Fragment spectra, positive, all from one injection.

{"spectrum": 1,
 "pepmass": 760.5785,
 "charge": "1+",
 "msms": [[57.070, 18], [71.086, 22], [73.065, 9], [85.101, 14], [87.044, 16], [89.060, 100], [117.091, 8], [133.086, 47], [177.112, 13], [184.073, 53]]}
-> Fragments with one fitting formula: 89.060 C4H9O2+, 71.086 C5H11+, 57.070 C4H9+. Often a marker: 89.060 (polyethylene glycol unit); isomers are possible. Retention 7.5 min.

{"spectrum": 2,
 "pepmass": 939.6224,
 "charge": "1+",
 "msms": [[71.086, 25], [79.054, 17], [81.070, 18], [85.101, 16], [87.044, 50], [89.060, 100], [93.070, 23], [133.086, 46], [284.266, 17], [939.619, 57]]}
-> Tentatively CCCCCCCCCCCCCCCC(=O)OCCOCCOCCOCCOCCOCCOCCOCCOCCOCCOCCOCCOCCOCCOCCO or a related isomer (C46H92O17, [M+Na]+). Likely class: Fatty Acyls. Another ion of the same compound would help confirm this. Retention 7.7 min.

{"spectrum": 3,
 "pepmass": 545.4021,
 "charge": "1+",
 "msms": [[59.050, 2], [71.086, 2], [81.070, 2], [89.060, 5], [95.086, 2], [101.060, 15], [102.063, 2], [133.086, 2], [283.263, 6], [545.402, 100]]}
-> Tentatively CCCCCCCCCCCCCCOCCOCCOCCOCCOCCOCCOCCO or a related isomer (C28H58O8, [M+Na]+). Another ion of the same compound would help confirm this. Retention 7.6 min.

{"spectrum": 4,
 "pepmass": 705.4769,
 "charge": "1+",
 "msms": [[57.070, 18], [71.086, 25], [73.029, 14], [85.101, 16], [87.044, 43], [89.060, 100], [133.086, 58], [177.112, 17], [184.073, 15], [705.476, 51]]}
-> Tentative composition C35H70NaO12+. Another ion of the same compound would help confirm this. Retention 7.5 min.

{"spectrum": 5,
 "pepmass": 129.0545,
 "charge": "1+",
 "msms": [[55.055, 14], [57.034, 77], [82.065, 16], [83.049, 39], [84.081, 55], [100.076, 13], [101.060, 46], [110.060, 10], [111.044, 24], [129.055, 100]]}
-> Precursor loses H2O to 111.044, CO to 101.060, CH2O2 to 83.049, C2H2O3 to 55.055. Fragments with one fitting formula: 101.060 C5H9O2+, 83.049 C5H7O+, 57.034 C3H5O+. Retention 7.4 min.

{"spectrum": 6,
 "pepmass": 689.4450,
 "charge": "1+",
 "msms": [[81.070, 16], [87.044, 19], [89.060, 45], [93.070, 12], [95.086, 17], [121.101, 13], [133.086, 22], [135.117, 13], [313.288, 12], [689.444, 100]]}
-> Tentative composition C34H66NaO12+. This scan alone may not settle the call. Retention 7.4 min.

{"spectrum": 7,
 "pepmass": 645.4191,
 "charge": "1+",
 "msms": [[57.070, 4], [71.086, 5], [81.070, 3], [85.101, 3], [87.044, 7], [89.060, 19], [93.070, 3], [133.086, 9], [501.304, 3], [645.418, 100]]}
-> Ion C32H62NaO11+, likely [M+Na]+ of C32H62O11; structure open. Another ion of the same compound would help confirm this. Retention 7.5 min.

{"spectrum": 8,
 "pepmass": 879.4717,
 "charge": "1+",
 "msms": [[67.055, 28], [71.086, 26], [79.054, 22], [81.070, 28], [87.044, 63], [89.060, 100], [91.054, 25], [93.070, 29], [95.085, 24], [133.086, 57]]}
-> Tentative composition C44H72NaO16+. Another ion of the same compound would help confirm this. Retention 7.5 min.

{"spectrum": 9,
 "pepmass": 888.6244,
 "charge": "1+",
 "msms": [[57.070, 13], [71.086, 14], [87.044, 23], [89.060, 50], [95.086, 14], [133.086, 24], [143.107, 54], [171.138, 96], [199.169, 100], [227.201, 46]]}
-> Ion C44H90NO16+, likely [M+NH4]+ of C44H86O16; structure open. Retention 7.8 min.

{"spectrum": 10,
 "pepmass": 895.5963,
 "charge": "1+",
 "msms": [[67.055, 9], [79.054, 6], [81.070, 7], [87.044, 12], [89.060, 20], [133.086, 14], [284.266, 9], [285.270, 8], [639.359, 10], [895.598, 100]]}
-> Tentatively CCCCCCCCCCCCCCCC(=O)OCCOCCOCCOCCOCCOCCOCCOCCOCCOCCOCCOCCOCCOCCO or a related isomer (C44H88O16, [M+Na]+). Another ion of the same compound would help confirm this. Retention 7.8 min.

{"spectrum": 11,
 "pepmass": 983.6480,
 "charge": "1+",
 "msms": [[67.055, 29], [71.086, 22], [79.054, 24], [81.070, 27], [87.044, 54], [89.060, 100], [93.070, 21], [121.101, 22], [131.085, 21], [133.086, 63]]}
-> Tentative composition C48H96NaO18+. Another ion of the same compound would help confirm this. Retention 7.7 min.

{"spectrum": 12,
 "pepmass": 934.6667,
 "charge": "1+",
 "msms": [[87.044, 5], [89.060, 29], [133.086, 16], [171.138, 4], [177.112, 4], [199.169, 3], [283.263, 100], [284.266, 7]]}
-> [M+NH4]+ of C46H92O17; probably CCCCCCCCCCCCCCCC(=O)OCCOCCOCCOCCOCCOCCOCCOCCOCCOCCOCCOCCOCCOCCOCCO or a near isomer. Retention 7.7 min.
Possible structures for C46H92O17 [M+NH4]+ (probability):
CCCCCCCCCCCCCCCC(=O)OCCOCCOCCOCCOCCOCCOCCOCCOCCOCCOCCOCCOCCOCCOCCO 71%
other 29%

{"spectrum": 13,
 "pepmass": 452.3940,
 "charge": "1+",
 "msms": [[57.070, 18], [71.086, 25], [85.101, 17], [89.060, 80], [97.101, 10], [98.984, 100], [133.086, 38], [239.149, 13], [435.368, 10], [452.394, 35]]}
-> Ion C24H54NO6+, likely [M+NH4]+ of C24H50O6; structure open. Retention 7.7 min.
Possible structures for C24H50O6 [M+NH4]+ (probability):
CCCCCCCCCCCCCCOCCOCCOCCOCCOCCO 35%
other 65%

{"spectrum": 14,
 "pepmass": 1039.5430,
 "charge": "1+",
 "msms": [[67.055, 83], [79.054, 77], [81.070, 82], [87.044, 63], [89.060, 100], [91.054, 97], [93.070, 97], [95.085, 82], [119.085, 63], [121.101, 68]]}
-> Fragments with one fitting formula: 93.070 C7H9+, 91.054 C7H7+, 89.060 C4H9O2+. Often a marker: 91.054 (benzyl or tropylium), 89.060 (polyethylene glycol unit); isomers are possible. Retention 7.5 min.

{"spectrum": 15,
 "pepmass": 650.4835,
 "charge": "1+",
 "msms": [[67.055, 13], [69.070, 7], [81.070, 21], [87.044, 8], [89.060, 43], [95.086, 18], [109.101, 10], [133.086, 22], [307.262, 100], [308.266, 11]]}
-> Ion C34H68NO10+, likely [M+NH4]+ of C34H64O10; structure open. Retention 7.6 min.
Possible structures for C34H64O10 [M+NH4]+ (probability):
CCCCCC=CCC=CCCCCCCCC(=O)OCCOCCOCCOCCOCCOCCOCCOCCO (in silico) 20%
other 80%

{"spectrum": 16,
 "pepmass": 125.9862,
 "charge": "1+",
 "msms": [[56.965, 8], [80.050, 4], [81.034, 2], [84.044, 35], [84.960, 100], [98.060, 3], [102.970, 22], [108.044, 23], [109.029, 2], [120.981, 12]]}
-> Reads as calcium adduct ion (CaC3H4NO2+). Retention 7.4 min.

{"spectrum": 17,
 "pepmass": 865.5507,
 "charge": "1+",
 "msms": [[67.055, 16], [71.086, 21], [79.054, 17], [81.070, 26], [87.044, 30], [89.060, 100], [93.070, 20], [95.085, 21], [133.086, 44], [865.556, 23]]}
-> Ion C42H82NaO16+, likely [M+Na]+ of C42H82O16; structure open. Another ion of the same compound would help confirm this. Retention 7.8 min.

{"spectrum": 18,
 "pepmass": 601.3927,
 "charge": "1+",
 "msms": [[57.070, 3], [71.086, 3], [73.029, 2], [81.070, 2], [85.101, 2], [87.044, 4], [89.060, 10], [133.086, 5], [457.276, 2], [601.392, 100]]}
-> Ion C30H58NaO10+, likely [M+Na]+ of C30H58O10; structure open. Another ion of the same compound would help confirm this. Retention 7.5 min.

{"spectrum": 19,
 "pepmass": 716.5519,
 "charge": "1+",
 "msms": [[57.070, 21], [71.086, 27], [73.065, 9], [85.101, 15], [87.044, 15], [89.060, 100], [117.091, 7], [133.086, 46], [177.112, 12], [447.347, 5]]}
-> Tentatively CCCCCCCCCCCCCCOCCOCCOCCOCCOCCOCCOCCOCCOCCOCCOCCO or a related isomer (C36H74O12, [M+NH4]+). Retention 7.5 min.
Possible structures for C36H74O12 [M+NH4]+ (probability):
CCCCCCCCCCCCCCOCCOCCOCCOCCOCCOCCOCCOCCOCCOCCOCCO 56%
other 44%

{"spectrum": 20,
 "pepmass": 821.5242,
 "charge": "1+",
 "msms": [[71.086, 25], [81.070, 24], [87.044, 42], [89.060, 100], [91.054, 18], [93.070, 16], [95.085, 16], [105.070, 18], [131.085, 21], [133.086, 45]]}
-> Ion C40H78NaO15+, likely [M+Na]+ of C40H78O15; structure open. Another ion of the same compound would help confirm this. Retention 7.8 min.

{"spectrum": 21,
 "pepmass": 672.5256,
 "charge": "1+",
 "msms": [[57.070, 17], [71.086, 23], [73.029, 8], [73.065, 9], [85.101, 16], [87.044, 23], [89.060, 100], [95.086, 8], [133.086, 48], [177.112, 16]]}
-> Tentatively CCCCCCCCCCCCCCOCCOCCOCCOCCOCCOCCOCCOCCOCCOCCO or a related isomer (C34H70O11, [M+NH4]+). Retention 7.6 min.
Possible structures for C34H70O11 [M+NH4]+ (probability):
CCCCCCCCCCCCCCOCCOCCOCCOCCOCCOCCOCCOCCOCCOCCO 57%
other 43%

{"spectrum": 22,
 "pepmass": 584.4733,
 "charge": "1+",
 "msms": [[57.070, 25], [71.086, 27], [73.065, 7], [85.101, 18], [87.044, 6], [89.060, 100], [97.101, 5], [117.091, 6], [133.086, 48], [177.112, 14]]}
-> Tentatively CCCCCCCCCCCCCCOCCOCCOCCOCCOCCOCCOCCOCCO or a related isomer (C30H62O9, [M+NH4]+). Retention 7.6 min.
Possible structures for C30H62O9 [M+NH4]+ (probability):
CCCCCCCCCCCCCCOCCOCCOCCOCCOCCOCCOCCOCCO 50%
other 50%

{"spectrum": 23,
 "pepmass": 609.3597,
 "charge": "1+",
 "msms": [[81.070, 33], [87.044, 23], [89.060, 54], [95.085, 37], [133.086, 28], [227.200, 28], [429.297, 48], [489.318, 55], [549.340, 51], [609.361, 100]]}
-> Precursor loses C2H4O2 to 549.340, C6H12O6 to 429.297. Fragments with one fitting formula: 95.085 C7H11+, 89.060 C4H9O2+, 81.070 C6H9+. Often a marker: 89.060 (polyethylene glycol unit); isomers are possible. Candidate ion formulas, none certain: C31H54NaO10+ (100% of fragment height). Retention 7.4 min.

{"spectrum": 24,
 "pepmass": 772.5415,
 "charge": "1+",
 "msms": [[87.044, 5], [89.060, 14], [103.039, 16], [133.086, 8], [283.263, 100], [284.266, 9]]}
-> [M+NH4]+ of C38H74O14; probably CCCCCCCCCCCCCCCC(=O)OCCOCCOCCOCCOCCOCCOCCOCCOCCOCCOCC(=O)O or a near isomer. Likely class: Carboxylic acids and derivatives. Retention 7.8 min.
Possible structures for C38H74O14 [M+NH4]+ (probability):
CCCCCCCCCCCCCCCC(=O)OCCOCCOCCOCCOCCOCCOCCOCCOCCOCCOCC(=O)O 72%
other 28%

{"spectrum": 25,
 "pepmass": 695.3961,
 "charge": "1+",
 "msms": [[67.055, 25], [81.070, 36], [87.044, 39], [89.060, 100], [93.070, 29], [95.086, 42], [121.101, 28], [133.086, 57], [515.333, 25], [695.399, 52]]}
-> Precursor loses C6H12O6 to 515.333. Fragments with one fitting formula: 95.086 C7H11+, 89.060 C4H9O2+, 87.044 C4H7O2+. Often a marker: 89.060 (polyethylene glycol unit); isomers are possible. Candidate ion formulas, none certain: C32H59N2O14+ (100% of fragment height). Retention 7.4 min.

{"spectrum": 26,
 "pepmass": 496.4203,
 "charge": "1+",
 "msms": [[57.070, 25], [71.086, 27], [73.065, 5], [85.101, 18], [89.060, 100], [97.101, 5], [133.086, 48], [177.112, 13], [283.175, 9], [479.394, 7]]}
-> Tentatively 3,6,9,12,15,18-Hexaoxadotriacontan-1-ol, CCCCCCCCCCCCCCOCCOCCOCCOCCOCCOCCO or a related isomer (C26H54O7, [M+NH4]+). Retention 7.6 min.
Possible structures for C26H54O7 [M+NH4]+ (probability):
3,6,9,12,15,18-Hexaoxadotriacontan-1-ol, CCCCCCCCCCCCCCOCCOCCOCCOCCOCCOCCO 58%
other 42%

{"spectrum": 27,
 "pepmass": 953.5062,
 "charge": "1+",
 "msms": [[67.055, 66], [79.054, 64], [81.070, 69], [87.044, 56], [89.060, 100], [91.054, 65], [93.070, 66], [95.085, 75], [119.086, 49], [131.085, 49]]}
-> Fragments with one fitting formula: 95.085 C7H11+, 89.060 C4H9O2+, 81.070 C6H9+. Often a marker: 89.060 (polyethylene glycol unit); isomers are possible. Retention 7.5 min.

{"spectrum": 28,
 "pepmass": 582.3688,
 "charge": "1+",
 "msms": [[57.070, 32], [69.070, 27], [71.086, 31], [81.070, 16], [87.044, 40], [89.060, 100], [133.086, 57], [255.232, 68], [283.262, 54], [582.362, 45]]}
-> [2M+NH4]+ of C12H26O7, probably Hexaethylene glycol, OCCOCCOCCOCCOCCOCCO. Another ion of the same compound would help confirm this. Retention 7.8 min.

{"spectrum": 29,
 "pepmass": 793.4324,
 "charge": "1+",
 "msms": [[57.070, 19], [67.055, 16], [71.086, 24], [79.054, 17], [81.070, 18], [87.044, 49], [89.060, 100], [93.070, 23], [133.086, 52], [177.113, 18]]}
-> Fragments with one fitting formula: 89.060 C4H9O2+, 87.044 C4H7O2+, 71.086 C5H11+. Often a marker: 89.060 (polyethylene glycol unit); isomers are possible. Retention 7.5 min.

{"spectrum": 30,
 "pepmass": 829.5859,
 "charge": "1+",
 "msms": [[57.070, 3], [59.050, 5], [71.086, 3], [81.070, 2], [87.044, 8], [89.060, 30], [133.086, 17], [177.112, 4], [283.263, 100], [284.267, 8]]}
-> Tentatively CCCCCCCCCCCCCCCC(=O)OCCOCCOCCOCCOCCOCCOCCOCCOCCOCCOCCOCCOCCO or a related isomer (C42H84O15, [M+H]+). Retention 7.8 min.
Possible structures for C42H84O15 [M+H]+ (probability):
CCCCCCCCCCCCCCCC(=O)OCCOCCOCCOCCOCCOCCOCCOCCOCCOCCOCCOCCOCCO 65%
other 35%

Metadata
Sample origin: Homo sapiens
Instrument: Q Exactive
Study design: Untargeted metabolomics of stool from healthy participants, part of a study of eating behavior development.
Sample metadata: method: C18 RP-UHPLC, Q Exactive, positive mode; clinical group: healthy; material: stool; extract: ethanol-water (9:1)
Dataset: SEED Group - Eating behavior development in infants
Tags: Metabolomics
